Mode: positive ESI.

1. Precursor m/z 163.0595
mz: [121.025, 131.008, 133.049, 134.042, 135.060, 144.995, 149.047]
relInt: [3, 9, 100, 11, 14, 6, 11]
ion: [null, null, "C5H9O4+ (loss of CH2O)", null, null, null, null]
Ion formula probably C6H11O5+. This scan alone may not settle the call. (p = 0.61). RT = 10.7 min

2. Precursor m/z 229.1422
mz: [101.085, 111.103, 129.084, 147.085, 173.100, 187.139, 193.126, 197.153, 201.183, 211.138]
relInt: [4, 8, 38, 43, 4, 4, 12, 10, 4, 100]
Ion C12H21O4+, likely [M+H]+ of C12H20O4; structure open. Some main peaks are unassigned, so the spectrum may be mixed. RT = 10.7 min

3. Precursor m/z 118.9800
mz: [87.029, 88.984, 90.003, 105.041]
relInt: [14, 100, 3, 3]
Likely inorganic or metal-containing ion. This scan alone may not settle the call. (p = 0.78). RT = 10.7 min

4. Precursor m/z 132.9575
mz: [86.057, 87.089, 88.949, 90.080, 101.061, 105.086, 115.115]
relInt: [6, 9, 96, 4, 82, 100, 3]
Likely inorganic or metal-containing ion. This scan alone may not settle the call. (p = 0.60). RT = 10.7 min

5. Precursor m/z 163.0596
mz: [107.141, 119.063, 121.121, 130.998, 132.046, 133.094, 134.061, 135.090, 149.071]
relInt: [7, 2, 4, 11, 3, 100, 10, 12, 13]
Ion formula probably C6H11O5+. This scan alone may not settle the call. Some main peaks are unassigned, so the spectrum may be mixed. RT = 10.7 min

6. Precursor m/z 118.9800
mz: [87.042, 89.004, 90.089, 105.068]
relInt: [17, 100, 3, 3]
Likely inorganic or metal-containing ion. This scan alone may not settle the call. (p = 0.78). RT = 10.8 min

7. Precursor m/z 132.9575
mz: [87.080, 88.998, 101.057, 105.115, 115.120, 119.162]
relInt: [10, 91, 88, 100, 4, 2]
Likely inorganic or metal-containing ion. This scan alone may not settle the call. (p = 0.63). RT = 10.8 min

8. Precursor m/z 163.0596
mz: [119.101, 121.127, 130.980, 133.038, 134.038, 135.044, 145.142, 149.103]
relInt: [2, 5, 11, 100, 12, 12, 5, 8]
Ion formula probably C6H11O5+. This scan alone may not settle the call. Some main peaks are unassigned, so the spectrum may be mixed. RT = 10.8 min

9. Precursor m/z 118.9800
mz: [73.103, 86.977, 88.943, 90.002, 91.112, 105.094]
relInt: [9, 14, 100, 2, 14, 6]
Likely inorganic or metal-containing ion. This scan alone may not settle the call. (p = 0.78). RT = 10.8 min

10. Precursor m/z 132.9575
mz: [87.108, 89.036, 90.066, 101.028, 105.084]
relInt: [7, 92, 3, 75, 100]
Likely inorganic or metal-containing ion. This scan alone may not settle the call. (p = 0.64). RT = 10.8 min

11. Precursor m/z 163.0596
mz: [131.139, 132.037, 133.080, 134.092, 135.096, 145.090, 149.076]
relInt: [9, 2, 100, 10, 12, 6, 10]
Ion formula probably C6H11O5+. This scan alone may not settle the call. Some main peaks are unassigned, so the spectrum may be mixed. RT = 10.8 min

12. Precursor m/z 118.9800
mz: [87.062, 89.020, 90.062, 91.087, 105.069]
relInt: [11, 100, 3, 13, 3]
Likely inorganic or metal-containing ion. This scan alone may not settle the call. (p = 0.78). RT = 10.8 min

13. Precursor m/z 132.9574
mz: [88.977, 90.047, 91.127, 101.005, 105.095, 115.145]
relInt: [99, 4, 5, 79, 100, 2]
Likely inorganic or metal-containing ion. This scan alone may not settle the call. (p = 0.71). RT = 10.8 min

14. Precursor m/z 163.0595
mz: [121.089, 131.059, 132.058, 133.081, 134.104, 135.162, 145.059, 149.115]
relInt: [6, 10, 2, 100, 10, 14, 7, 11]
Ion formula probably C6H11O5+. This scan alone may not settle the call. Some main peaks are unassigned, so the spectrum may be mixed. RT = 10.8 min

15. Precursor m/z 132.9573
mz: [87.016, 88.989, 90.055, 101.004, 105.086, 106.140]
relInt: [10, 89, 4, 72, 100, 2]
Likely inorganic or metal-containing ion. This scan alone may not settle the call. (p = 0.59). RT = 10.8 min

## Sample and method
Organism or sample type: Homo sapiens
Mass spectrometer: LTQ Orbitrap Velos (Thermo Scientific)
Material: maternal plasma
Study: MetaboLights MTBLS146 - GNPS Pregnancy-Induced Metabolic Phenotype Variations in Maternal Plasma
